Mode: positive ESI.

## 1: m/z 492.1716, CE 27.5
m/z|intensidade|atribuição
69.034|0.20|C4H5O+
81.034|0.14|C5H5O+
85.029|0.46|C4H5O2+
87.008|0.17|C3H3O3+
97.029|0.17|C5H5O2+
105.019|0.12|C3H5O4+
109.029|0.18|C6H5O2+
127.039|0.27|C6H7O3+
139.039|0.36|C7H7O3+
147.044|0.13|C9H7O2+
153.018|1.00|C7H5O4+
163.076|0.12|C10H11O2+
165.055|0.19|C9H9O3+
189.055|0.37|C11H9O3+
193.050|0.19|C10H9O4+
205.050|0.19|C11H9O4+
209.081|0.31|C11H13O4+
217.050|0.14|C12H9O4+
227.091|0.32|C11H15O5+
233.081|0.34|C13H13O4+
235.060|0.30|C12H11O5+
251.092|0.40|C13H15O5+
259.060|0.16|C14H11O5+
293.102|0.13|C15H17O6+ (loss of C5H13NO7)
305.066|0.18|
313.092|0.42|C14H17O8+ (loss of C6H13NO5)
317.102|0.12|C17H17O6+ (loss of C3H13NO7)
331.082|0.23|C17H15O7+ (loss of C3H15NO6)
What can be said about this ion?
Tentative composition C20H30NO13+.

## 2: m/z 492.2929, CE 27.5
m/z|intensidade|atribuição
57.071|0.04|
69.071|0.09|C5H9+
79.055|0.08|C6H7+
91.055|0.58|C7H7+
103.055|0.06|C8H7+
105.070|0.43|C8H9+
106.078|0.05|
133.065|0.36|C9H9O+
134.073|0.23|C9H10O+•
135.080|0.69|C9H11O+
151.075|0.17|C9H11O2+
165.037|0.37|C9H9OS+
167.053|0.08|C9H11OS+
179.053|0.11|C10H11OS+
198.128|0.54|C14H16N+
277.162|0.22|C17H25OS+
295.172|1.00|C17H27O2S+ (loss of C14H15N)
296.176|0.03|
Annotation?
Tentative composition C31H42NO2S+.

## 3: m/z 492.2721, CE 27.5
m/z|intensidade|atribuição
55.055|0.06|C4H7+
57.034|0.05|C3H5O+
67.055|0.15|C5H7+
69.071|0.05|C5H9+
71.086|0.20|C5H11+
79.055|0.15|C6H7+
81.071|0.14|C6H9+
83.050|0.04|C5H7O+
83.086|0.04|
91.055|0.10|C7H7+
93.070|0.22|C7H9+
95.050|0.05|C6H7O+
95.086|0.10|C7H11+
99.081|0.13|C6H11O+
105.070|0.06|C8H9+
107.049|0.03|
107.086|0.10|C8H11+
119.086|0.05|C9H11+
121.101|0.07|C9H13+
133.101|0.05|C10H13+
135.117|0.12|C10H15+
151.112|0.06|C10H15O+
161.133|0.05|C12H17+
179.143|0.42|C12H19O+
277.216|0.20|C18H29O2+
351.253|1.00|C21H35O4+ (loss of C2H8NO4P)
Best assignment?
Tentative composition C23H43NO8P+. Likely class: Glycerophospholipids.

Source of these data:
Study organism: Ardisia japonica
Acquired on: Q Exactive
Title: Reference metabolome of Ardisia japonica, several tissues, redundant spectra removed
